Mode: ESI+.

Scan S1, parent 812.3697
+++, above 50% of base peak: m/z 484.2169 [C23H34NO10+]
++, 15-50%: m/z 347.0760 [C17H15O8+]; 485.2173
+, below 15%: m/z 137.0582; 175.0387; 177.0552; 207.0628 [C11H11O4+]; 208.0702; 219.1052; 330.2589; 348.0825; 348.2734; 369.1218; 456.2193 [C22H34NO9+]; 484.1224; 485.1469; 486.2207; 487.2148; 653.1641; 810.3021; 810.4257
Best ion formula, uncertain: C39H58NO17+. RT = 2.6 min

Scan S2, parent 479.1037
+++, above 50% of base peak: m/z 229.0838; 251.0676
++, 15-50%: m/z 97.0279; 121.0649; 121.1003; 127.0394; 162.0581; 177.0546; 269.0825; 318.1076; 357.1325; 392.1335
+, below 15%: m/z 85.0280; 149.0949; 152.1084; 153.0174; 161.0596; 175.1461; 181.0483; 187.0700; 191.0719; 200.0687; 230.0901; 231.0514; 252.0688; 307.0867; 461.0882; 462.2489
Fragments with one fitting formula: 121.1003 C9H13+, 121.0649 C8H9O+, 85.0280 C4H5O2+. Formula: undetermined. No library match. RT = 2.4 min

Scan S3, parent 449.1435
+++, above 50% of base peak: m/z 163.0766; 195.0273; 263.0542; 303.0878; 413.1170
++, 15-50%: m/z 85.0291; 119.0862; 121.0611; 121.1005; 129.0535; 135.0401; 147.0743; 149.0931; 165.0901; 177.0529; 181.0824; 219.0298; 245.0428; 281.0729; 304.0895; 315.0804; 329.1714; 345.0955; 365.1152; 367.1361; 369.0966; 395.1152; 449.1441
C22H25O10+; most likely C22H24O10 as [M+H]+. No structure assigned. RT = 2.7 min

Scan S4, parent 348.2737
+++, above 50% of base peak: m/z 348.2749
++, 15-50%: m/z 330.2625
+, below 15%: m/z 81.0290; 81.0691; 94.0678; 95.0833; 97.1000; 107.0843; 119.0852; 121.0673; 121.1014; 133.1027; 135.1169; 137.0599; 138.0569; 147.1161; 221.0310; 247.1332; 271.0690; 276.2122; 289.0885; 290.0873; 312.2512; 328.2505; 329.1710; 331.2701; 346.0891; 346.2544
Best ion formula, uncertain: C18H38NO5+. RT = 2.5 min

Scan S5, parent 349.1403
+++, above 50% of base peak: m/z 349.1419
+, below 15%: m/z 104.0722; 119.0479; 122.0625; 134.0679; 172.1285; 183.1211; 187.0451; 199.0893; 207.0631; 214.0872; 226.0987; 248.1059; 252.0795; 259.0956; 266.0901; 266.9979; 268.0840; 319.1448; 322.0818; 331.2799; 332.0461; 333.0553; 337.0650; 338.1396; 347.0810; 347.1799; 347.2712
Best ion formula, uncertain: C20H22NaO4+. This scan alone may not settle the call. RT = 2.9 min

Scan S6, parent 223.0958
+++, above 50% of base peak: m/z 121.0280 [C7H5O2+]; 223.0969 [C12H15O4+ (precursor)]
++, 15-50%: m/z 122.0290
+, below 15%: m/z 85.0631; 92.0567; 97.1040; 103.9912; 119.0844; 121.0044; 121.0521; 123.0398; 136.0689; 145.1064; 146.0693; 148.1173; 149.1297; 158.9657; 159.0684; 171.0502; 179.0728; 182.9572; 195.0556; 204.0345; 204.1808; 205.0923; 207.0648; 208.0345; 219.0786
C12H15O4+; most likely C12H14O4 as [M+H]+. No structure assigned. RT = 2.5 min

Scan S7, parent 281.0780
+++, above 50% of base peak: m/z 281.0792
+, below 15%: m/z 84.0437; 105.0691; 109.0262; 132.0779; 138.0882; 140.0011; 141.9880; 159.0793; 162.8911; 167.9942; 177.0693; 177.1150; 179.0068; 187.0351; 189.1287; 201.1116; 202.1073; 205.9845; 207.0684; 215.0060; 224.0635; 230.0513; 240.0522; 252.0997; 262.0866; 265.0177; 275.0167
Best ion formula, uncertain: C15H14NaO4+. This scan alone may not settle the call. RT = 2.9 min

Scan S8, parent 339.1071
+++, above 50% of base peak: m/z 177.0536 [C10H9O3+]
++, 15-50%: m/z 145.0275 [C9H5O2+]; 321.0957 [C16H17O7+ loss of H2O]
+, below 15%: m/z 109.0293; 117.0332 [C8H5O+]; 137.0559; 149.0580 [C9H9O2+]; 178.0563; 195.0648; 322.0980; 337.1064; 339.1056 [C16H19O8+ (precursor)]
[M+H-H2O]+ of C16H20O9; a weak lead is HY-N2723, COc1cc(C=CC(=O)OCC2OC(O)C(O)C(O)C2O)ccc1O or something close to it. Class: Cinnamic acids and derivatives. RT = 2.8 min.
Candidates for C16H20O9 [M+H-H2O]+, with the chance of each: HY-N2723, COc1cc(C=CC(=O)OCC2OC(O)C(O)C(O)C2O)ccc1O (0.19) | Feruloyl Hexoside, COc1cc(C=CC(=O)OC2OC(CO)C(O)C(O)C2O)ccc1O (0.14) | none of these (0.67)

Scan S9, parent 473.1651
+++, above 50% of base peak: m/z 207.0648 [C11H11O4+]
++, 15-50%: m/z 175.0383 [C10H7O3+]
+, below 15%: m/z 119.0483 [C8H7O+]; 147.0434 [C9H7O2+]; 174.0543; 176.0416; 208.0685; 229.0856; 351.1072 [C17H19O8+]; 369.1184 [C17H21O9+]; 370.1183
[M+H]+ of C21H28O12; a weak lead is COc1cc(C=CC(=O)OCC2OC(OC(C)(C)C(=O)O)C(O)C(O)C2O)cc(OC)c1O or something close to it. RT = 2.8 min.
Candidates for C21H28O12 [M+H]+, with the chance of each: COc1cc(C=CC(=O)OCC2OC(OC(C)(C)C(=O)O)C(O)C(O)C2O)cc(OC)c1O (0.52) | none of these (0.48)

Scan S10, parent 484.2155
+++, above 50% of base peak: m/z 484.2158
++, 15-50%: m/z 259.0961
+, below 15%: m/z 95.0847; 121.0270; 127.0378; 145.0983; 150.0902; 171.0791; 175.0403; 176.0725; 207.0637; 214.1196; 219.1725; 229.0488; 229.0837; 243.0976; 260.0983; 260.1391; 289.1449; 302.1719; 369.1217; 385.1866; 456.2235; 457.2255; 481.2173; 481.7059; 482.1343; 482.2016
Ranked ion formulas (unconfirmed): C23H34NO10+ (75% of fragment height). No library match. RT = 2.5 min

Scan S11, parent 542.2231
+++, above 50% of base peak: m/z 177.0544 [C10H9O3+]; 281.0785 [C17H13O4+]
++, 15-50%: m/z 145.0272 [C9H5O2+]; 176.0711 [C10H10NO2+]; 207.0676 [C14H9NO+•]; 244.1185 [C11H18NO5+]; 282.0812; 299.0904; 420.1643 [C21H26NO8+]
+, below 15%: m/z 127.0366; 137.0574; 147.0429 [C9H7O2+]; 149.0590 [C9H9O2+]; 175.0388 [C10H7O3+]; 178.0568; 208.0682; 241.0895 [C8H17O8+]; 283.0772; 294.1366; 298.1419 [C18H20NO3+]; 400.1626; 421.1736; 438.1758 [C21H28NO9+]; 455.2238 [C23H35O9+ loss of C2HNO3]; 497.2339; 539.2120; 540.1968; 542.2209 [C25H36NO12+ (precursor)]
Best ion formula, uncertain: C25H36NO12+. RT = 2.9 min

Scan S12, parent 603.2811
+++, above 50% of base peak: m/z 120.0799 [C8H10N+]; 146.0590 [C9H8NO+]; 474.2032; 603.2812 [C33H39N4O7+ (precursor)]
++, 15-50%: m/z 147.0911 [C9H11N2+]; 204.1358; 293.1263 [C18H17N2O2+]; 339.1316 [C19H19N2O4+]; 349.1430; 475.2070; 502.1946 [C28H28N3O6+]
+, below 15%: m/z 118.0642 [C8H8N+]; 130.0640 [C9H8N+]; 136.0747 [C8H10NO+]; 160.1112 [C11H14N+]; 177.0553; 207.0635 [C11H11O4+]; 231.1494 [C14H19N2O+]; 234.1118 [C13H16NO3+]; 243.1713; 275.1408 [C20H19O+]; 294.1336 [C15H20NO5+]; 309.1235 [C18H17N2O3+]; 327.1608; 345.2393; 346.2431; 396.1680 [C25H22N3O2+]; 530.1998
C33H39N4O7+; most likely C33H38N4O7 as [M+H]+. No structure assigned. RT = 2.7 min

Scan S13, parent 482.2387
+++, above 50% of base peak: m/z 251.0681 [C16H11O3+]; 320.1859 [C18H26NO4+]
++, 15-50%: m/z 144.0794 [C10H10N+]; 181.0880 [C13H11N+•]; 212.1058 [C14H14NO+]; 214.1212 [C14H16NO+]; 229.0859 [C14H13O3+]; 230.1148; 242.1152 [C15H16NO2+]; 246.1127 [C14H16NO3+]; 252.0674; 259.0968 [C15H15O4+]; 284.1629 [C18H22NO2+]; 302.1760 [C18H24NO3+]; 321.1897; 362.1978; 482.2388 [C24H36NO9+ (precursor)]
+, below 15%: m/z 127.0367; 159.0828; 163.0369; 177.0547 [C10H9O3+]; 196.1126 [C14H14N+]; 201.1616 [C15H21+]; 219.1699; 237.1816; 256.1682 [C17H22NO+]; 285.1682; 303.0779
Best ion formula, uncertain: C24H36NO9+. RT = 2.9 min

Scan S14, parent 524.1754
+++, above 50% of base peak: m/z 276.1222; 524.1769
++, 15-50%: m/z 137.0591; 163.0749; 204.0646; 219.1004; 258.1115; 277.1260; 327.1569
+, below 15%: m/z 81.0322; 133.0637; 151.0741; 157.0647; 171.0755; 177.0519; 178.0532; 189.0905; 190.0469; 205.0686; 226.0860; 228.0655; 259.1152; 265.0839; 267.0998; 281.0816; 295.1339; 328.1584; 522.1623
Ranked ion formulas (unconfirmed): C24H30NO12+ (97% of fragment height). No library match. RT = 2.5 min

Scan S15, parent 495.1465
+++, above 50% of base peak: m/z 409.1096; 495.1473 [C21H28NaO12+ (precursor)]
+, below 15%: m/z 119.0482; 147.0425; 175.0378 [C10H7O3+]; 176.0399; 207.0647 [C11H11O4+]; 208.0685; 265.0848; 349.0865 [C15H18NaO8+]; 391.1000; 397.0961; 410.1140; 411.1183
[M+Na]+ of C21H28O12; probably COc1cc(C=CC(=O)OCC2OC(OC(C)(C)C(=O)O)C(O)C(O)C2O)cc(OC)c1O or a near isomer. Class: Cinnamic acids and derivatives. RT = 2.8 min.
Candidates for C21H28O12 [M+Na]+, with the chance of each: COc1cc(C=CC(=O)OCC2OC(OC(C)(C)C(=O)O)C(O)C(O)C2O)cc(OC)c1O (0.73) | none of these (0.27)

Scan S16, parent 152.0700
+++, above 50% of base peak: m/z 134.0591 [C8H8NO+ loss of H2O]
++, 15-50%: m/z 116.0459; 152.0693
+, below 15%: m/z 91.0570; 109.0994; 122.0715; 129.0174; 133.0372; 135.0678; 150.0657
C8H10NO2+; most likely C8H9NO2 as [M+H]+. No structure assigned. This scan alone may not settle the call. RT = 2.9 min.
Candidates for C8H9NO2 [M+H]+, with the chance of each: N-Methylanthranilic Acid, CNc1ccccc1C(=O)O (0.30) | none of these (0.70)

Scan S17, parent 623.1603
+++, above 50% of base peak: m/z 317.0656 [C16H13O7+]
++, 15-50%: m/z 127.0390 [C6H7O3+]; 207.0643 [C11H11O4+]; 318.0696
+, below 15%: m/z 85.0279 [C4H5O2+]; 103.0395 [C4H7O3+]; 109.0289; 145.0497 [C6H9O4+]; 147.0435; 153.0168; 163.0609; 175.0392 [C10H7O3+]; 177.0550 [C10H9O3+]; 187.0591; 201.0562; 208.0679; 229.0493; 271.0794; 285.0392; 302.0403; 302.1001; 319.0724; 351.1072 [C17H19O8+]; 355.1178; 369.1140; 377.0846; 389.7279; 457.2548
[M+H]+ of C28H30O16; a weak lead is COc1cc(-c2oc3cc(O)cc(O)c3c(=O)c2OC2OC(COC(=O)CC(C)(O)CC(=O)O)C(O)C(O)C2O)ccc1O or something close to it. RT = 3.0 min.
Candidates for C28H30O16 [M+H]+, with the chance of each: COc1cc(-c2oc3cc(O)cc(O)c3c(=O)c2OC2OC(COC(=O)CC(C)(O)CC(=O)O)C(O)C(O)C2O)ccc1O (0.55) | none of these (0.45)

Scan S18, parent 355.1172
+++, above 50% of base peak: m/z 201.0541 [C12H9O3+]
++, 15-50%: m/z 137.0602 [C8H9O2+]; 175.0358; 205.0638 [C15H9O+]; 206.0703 [C15H10O+•]; 305.0778 [C19H13O4+ loss of CH6O2]; 337.0966; 355.1146 [C20H19O6+ (precursor)]
+, below 15%: m/z 119.0514; 122.0349; 145.0288 [C9H5O2+]; 147.0432 [C9H7O2+]; 167.0672; 176.0605 [C14H8+•]; 177.0584; 199.1811; 202.0586; 233.0592 [C16H9O2+]; 234.0604; 234.0812; 237.0867; 251.0670; 263.0673 [C17H11O3+ loss of C3H8O3]; 277.0889; 287.0695 [C19H11O3+ loss of CH8O3]; 290.0648; 303.0815; 325.1146
C20H19O6+; most likely C20H18O6 as [M+H]+. No structure assigned. RT = 2.7 min

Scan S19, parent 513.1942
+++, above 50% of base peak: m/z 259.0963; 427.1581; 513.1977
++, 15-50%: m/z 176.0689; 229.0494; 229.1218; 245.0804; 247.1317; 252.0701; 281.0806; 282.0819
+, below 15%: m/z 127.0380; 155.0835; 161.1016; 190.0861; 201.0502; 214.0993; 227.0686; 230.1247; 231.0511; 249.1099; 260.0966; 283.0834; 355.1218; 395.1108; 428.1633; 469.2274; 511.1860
Formula: undetermined. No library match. RT = 3.0 min

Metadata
Organism or sample type: Citrus sinensis
Acquired on: maXis 4G
Preparation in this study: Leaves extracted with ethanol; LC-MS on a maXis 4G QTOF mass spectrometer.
Extract: ethanol
Material: leaf
Method: maXis 4G LC-MS
Dataset: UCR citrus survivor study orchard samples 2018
